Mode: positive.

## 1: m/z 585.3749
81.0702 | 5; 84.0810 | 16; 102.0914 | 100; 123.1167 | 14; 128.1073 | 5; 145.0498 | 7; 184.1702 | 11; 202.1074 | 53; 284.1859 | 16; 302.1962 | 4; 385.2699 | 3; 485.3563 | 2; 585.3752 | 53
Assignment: Best ion formula, uncertain: C30H53N2O9+. Observed at 2.0 min.
Assigned peaks: 585.3752 C30H53N2O9+ precursor | 302.1962 C15H28NO5+ | 284.1859 C15H26NO4+ | 202.1074 C9H16NO4+ | 184.1702 C11H22NO+ | 145.0498 C6H9O4+ | 128.1073 C7H14NO+ | 123.1167 C9H15+ | 102.0914 C5H12NO+ | 84.0810 C5H10N+ | 81.0702 C6H9+
Ranked candidates for C30H52N2O9 [M+H]+: CC1(C)CC(OC(=O)CCC(=O)OC2CC(C)(C)N(CCOC(=O)CCC(=O)O)C(C)(C)C2)CC(C)(C)N1CCO (in silico): 10% | not listed: 90%

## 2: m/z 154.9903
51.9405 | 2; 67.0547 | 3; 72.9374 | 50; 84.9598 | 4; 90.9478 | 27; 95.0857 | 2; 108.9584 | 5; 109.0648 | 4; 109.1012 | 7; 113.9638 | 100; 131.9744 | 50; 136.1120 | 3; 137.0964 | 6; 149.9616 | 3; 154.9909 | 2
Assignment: Likely inorganic or metal-containing ion. Observed at 2.1 min.

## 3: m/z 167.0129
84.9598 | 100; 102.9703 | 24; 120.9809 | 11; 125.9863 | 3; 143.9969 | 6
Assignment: Likely inorganic or metal-containing ion. Observed at 2.1 min.

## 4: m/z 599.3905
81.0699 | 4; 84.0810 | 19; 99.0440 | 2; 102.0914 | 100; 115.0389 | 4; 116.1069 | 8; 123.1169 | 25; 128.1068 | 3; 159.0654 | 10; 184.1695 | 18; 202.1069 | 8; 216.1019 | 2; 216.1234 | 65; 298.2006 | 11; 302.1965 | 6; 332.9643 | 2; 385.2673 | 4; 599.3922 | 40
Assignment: Formula candidates: C31H55N2O9+ 0.59. Assuming C31H55N2O9+: assigned ions: 302.1965 C15H28NO5+, 298.2006 C16H28NO4+, 216.1234 C10H18NO4+, 202.1069 C9H16NO4+, 184.1695 C11H22NO+, 159.0654 C7H11O4+, 123.1169 C9H15+, 116.1069 C6H14NO+, 102.0914 C5H12NO+, 84.0810 C5H10N+, 81.0699 C6H9+. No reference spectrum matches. Observed at 2.1 min.

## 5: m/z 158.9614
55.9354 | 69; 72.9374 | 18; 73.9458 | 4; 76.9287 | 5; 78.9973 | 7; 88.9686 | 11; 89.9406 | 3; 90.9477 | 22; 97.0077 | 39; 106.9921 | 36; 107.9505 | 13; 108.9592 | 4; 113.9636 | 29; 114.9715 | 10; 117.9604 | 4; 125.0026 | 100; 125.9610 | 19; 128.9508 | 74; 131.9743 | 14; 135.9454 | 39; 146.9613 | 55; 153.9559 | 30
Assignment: Likely inorganic or metal-containing ion. Observed at 2.2 min.

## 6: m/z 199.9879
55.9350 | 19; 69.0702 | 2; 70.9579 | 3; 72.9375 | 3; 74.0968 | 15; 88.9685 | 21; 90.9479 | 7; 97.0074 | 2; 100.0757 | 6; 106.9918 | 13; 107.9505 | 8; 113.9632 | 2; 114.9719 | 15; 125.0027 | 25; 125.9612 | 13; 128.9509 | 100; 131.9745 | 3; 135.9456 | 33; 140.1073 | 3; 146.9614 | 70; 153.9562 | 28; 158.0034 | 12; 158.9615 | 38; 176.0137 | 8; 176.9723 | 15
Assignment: Likely inorganic or metal-containing ion. Observed at 2.2 min.

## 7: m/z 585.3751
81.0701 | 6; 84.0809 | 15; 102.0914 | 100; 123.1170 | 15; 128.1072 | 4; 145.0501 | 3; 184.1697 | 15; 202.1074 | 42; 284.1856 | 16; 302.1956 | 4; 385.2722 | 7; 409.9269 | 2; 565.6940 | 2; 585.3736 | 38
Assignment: Best ion formula, uncertain: C30H53N2O9+. Observed at 2.2 min.
Assigned peaks: 585.3736 C30H53N2O9+ precursor | 284.1856 C15H26NO4+ | 202.1074 C9H16NO4+ | 184.1697 C11H22NO+ | 123.1170 C9H15+ | 102.0914 C5H12NO+ | 84.0809 C5H10N+ | 81.0701 C6H9+
Ranked candidates for C30H52N2O9 [M+H]+: CC1(C)CC(OC(=O)CCC(=O)OC2CC(C)(C)N(CCOC(=O)CCC(=O)O)C(C)(C)C2)CC(C)(C)N1CCO (in silico): 10% | not listed: 90%

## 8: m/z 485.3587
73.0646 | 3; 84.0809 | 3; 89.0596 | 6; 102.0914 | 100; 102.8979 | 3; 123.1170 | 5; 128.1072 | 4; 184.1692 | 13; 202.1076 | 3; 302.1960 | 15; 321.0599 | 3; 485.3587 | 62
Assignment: Likely CC1(C)CC(OC(=O)CCC(=O)OC2CC(C)(C)N(CCO)C(C)(C)C2)CC(C)(C)N1CCO (C26H48N2O6, [M+H]+). Class: Piperidines. Observed at 2.2 min.
Assigned peaks: 485.3587 C26H49N2O6+ precursor | 302.1960 C15H28NO5+ from *OC(=O)CCC(=O)OC1CC(C)(C)N(CCO)C(C)(C)C1 | 184.1692 C11H22NO+ from *C1CC(C)(C)N(CCO)C(C)(C)C1 | 128.1072 C7H14NO+ | 123.1170 C9H15+ | 102.0914 C5H12NO+
Ranked candidates for C26H48N2O6 [M+H]+: CC1(C)CC(OC(=O)CCC(=O)OC2CC(C)(C)N(CCO)C(C)(C)C2)CC(C)(C)N1CCO: 71% | CCON1C(C)(C)CC(OC(=O)CCC(=O)OC2CC(C)(C)N(OCC)C(C)(C)C2)CC1(C)C: 4% | not listed: 25%

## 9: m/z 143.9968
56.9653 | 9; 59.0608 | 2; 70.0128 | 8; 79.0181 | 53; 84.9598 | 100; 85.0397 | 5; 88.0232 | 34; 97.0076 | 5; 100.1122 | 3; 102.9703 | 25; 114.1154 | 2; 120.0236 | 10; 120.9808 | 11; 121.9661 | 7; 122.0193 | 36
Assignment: Small ions: 79.0181 C5H3O+. No confident formula. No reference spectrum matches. Observed at 2.3 min.

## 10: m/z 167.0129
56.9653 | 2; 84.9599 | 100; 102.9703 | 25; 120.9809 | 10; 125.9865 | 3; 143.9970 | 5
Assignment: Likely inorganic or metal-containing ion. Observed at 2.3 min.

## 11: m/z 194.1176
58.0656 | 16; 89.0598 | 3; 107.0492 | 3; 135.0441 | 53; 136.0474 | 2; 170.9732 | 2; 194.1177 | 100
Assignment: Ion C11H16NO2+, likely [M]+ of C11H16NO2; structure open. Observed at 2.3 min.
Assigned peaks: 194.1177 C11H16NO2+ precursor | 135.0441 C8H7O2+ loss of C3H9N | 107.0492 C7H7O+ loss of C4H9NO | 58.0656 C3H8N+ loss of C8H8O2
Ranked candidates for C11H16NO2 [M]+: (4-carboxyphenyl)methyl-trimethylazanium, C[N+](C)(C)Cc1ccc(C(=O)O)cc1: 57% | (3-carboxyphenyl)methyl-trimethylazanium, C[N+](C)(C)Cc1cccc(C(=O)O)c1: 6% | not listed: 37%

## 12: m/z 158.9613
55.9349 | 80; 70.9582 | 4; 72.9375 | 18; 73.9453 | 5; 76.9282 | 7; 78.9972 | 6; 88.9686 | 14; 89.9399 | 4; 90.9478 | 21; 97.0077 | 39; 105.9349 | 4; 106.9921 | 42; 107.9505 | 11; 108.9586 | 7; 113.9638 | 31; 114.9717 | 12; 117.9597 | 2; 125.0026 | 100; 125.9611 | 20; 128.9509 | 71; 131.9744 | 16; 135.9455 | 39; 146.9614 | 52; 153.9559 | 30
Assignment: Likely inorganic or metal-containing ion. Observed at 2.4 min.

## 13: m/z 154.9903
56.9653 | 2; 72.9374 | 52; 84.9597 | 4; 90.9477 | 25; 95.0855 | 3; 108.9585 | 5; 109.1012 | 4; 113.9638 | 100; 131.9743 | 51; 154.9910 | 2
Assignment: Likely inorganic or metal-containing ion. Observed at 2.4 min.

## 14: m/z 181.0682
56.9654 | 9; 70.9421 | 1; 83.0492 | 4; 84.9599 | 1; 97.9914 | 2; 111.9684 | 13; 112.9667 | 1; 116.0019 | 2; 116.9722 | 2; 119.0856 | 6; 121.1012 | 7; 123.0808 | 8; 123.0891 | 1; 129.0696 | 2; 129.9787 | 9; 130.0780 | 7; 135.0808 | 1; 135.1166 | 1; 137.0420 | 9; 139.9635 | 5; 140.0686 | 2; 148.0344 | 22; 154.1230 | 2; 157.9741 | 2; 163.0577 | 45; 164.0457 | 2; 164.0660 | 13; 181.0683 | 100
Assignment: Best ion formula, uncertain: C10H13OS+. Observed at 2.4 min.
Assigned peaks: 181.0683 C10H13OS+ precursor | 164.0660 C10H12S+• | 163.0577 C10H11S+ loss of H2O | 148.0344 C9H8S+• | 137.0420 C8H9S+ loss of C2H4O | 130.0780 C10H10+• | 123.0808 C8H11O+ loss of C2H2S | 121.1012 C9H13+ loss of COS | 119.0856 C9H11+ loss of CH2OS | 83.0492 C5H7O+ loss of C5H6S

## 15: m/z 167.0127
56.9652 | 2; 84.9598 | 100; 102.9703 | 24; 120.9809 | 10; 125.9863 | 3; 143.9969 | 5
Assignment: Reads as calcium adduct ion (CaC5H7N2O2+). Observed at 2.5 min.

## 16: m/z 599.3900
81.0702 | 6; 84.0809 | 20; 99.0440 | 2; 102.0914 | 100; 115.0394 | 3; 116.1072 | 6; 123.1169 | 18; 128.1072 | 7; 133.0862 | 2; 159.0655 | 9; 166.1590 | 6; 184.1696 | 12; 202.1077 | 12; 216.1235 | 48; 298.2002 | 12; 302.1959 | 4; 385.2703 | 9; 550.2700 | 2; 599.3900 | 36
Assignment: Small ions: 166.1590 C11H20N+, 159.0655 C7H11O4+, 128.1072 C7H14NO+, 123.1169 C9H15+, 116.1072 C6H14NO+, 102.0914 C5H12NO+, 84.0809 C5H10N+, 81.0702 C6H9+. Formula candidates: C31H55N2O9+ 0.31. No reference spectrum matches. Observed at 2.5 min.

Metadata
Source given for the study: environmental samples
Instrument: Q Exactive
Preparation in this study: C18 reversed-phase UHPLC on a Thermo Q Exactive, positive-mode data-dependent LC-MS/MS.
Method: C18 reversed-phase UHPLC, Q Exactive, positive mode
Dataset: EMP 500 Metabolomics
Tags: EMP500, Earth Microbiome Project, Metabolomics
